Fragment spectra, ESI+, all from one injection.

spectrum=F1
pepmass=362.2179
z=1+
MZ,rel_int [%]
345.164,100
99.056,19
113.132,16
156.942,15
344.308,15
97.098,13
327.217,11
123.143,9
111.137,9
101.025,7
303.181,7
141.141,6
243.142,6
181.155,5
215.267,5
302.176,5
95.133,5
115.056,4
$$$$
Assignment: Tentative composition C17H32NO7+. A better scan would help confirm this. Much of the strong signal is not assigned to this ion. It comes off at 4.4 min.

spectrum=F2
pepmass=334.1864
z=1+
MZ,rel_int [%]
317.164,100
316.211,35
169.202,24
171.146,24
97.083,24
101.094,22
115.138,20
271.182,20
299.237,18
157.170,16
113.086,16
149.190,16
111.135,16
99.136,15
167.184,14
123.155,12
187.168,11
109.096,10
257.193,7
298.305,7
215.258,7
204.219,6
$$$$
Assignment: Ion formula C15H28NO7+; adduct and structure open. A better scan would help confirm this. It comes off at 4.4 min.

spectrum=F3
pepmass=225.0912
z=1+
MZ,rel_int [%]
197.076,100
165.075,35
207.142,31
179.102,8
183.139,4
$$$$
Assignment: Ion formula C15H13O2+; adduct and structure open. A better scan would help confirm this. Much of the strong signal is not assigned to this ion. It comes off at 4.4 min.

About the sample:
Source: Homo sapiens
MS platform: LTQ Velos ETD
Preparation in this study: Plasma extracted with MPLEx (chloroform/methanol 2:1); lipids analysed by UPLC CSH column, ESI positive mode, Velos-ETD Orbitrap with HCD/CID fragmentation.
Material: blood plasma
Method: LC-MS/MS lipidomics, positive mode
Dataset: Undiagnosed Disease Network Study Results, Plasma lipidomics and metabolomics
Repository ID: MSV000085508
